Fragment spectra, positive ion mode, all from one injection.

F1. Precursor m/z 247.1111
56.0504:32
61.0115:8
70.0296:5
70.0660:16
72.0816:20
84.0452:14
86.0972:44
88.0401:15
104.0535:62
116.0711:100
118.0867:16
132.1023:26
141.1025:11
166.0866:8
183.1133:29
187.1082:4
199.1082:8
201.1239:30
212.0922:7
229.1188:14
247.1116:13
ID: Likely Methionylproline, CSCCC(N)C(=O)N1CCCC1C(=O)O or a close isomer (C10H18N2O3S, [M+H]+). Likely class: Carboxylic acids and derivatives. Estimated probability 0.73. Eluted at 1.1 min.
Ranked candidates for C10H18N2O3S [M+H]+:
  0.73 Methionylproline, CSCCC(N)C(=O)N1CCCC1C(=O)O
  0.27 none of these
Annotated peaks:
  m/z 56.0504 C3H6N+
  m/z 61.0115 C2H5S+
  m/z 70.0296 C3H4NO+
  m/z 70.0660 C4H8N+
  m/z 72.0816 C4H10N+
  m/z 84.0452 C4H6NO+
  m/z 86.0972 C5H12N+
  m/z 88.0401 C3H6NO2+
  m/z 104.0535 C4H10NS+
  m/z 116.0711 C5H10NO2+
  m/z 118.0867 C5H12NO2+
  m/z 132.1023 C6H14NO2+
  m/z 141.1025 C7H13N2O+
  m/z 166.0866 C9H12NO2+ loss of CH7NOS
  m/z 183.1133 C9H15N2O2+ loss of CH4OS
  m/z 187.1082 C8H15N2O3+ loss of C2H4S
  m/z 199.1082 C9H15N2O3+ loss of CH4S
  m/z 201.1239 C9H17N2O3+ loss of CH2S
  m/z 247.1116 C10H19N2O3S+ (precursor)

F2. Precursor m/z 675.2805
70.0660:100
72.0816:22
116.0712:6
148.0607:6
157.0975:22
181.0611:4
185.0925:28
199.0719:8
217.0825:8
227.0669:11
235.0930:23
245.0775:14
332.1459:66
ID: By mass alone: 157.0975 C7H13N2O2+, 148.0607 C5H10NO4+, 116.0712 C5H10NO2+. Eluted at 1.6 min.

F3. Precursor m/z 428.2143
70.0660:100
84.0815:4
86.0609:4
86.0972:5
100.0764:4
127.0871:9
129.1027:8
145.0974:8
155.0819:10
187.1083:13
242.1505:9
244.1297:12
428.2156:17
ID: By mass alone: 155.0819 C7H11N2O2+, 145.0974 C6H13N2O2+, 129.1027 C6H13N2O+, 127.0871 C6H11N2O+. Eluted at 0.9 min.

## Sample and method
Source: Bacteroides thetaiotaomicron
MS platform: Q Exactive
Sample: extract: methanol-water 1:1; time: 24 h; treatment: no chemical mixture (control); method: C18 reverse phase, positive ESI, Q Exactive; strain: VPI-5482
Data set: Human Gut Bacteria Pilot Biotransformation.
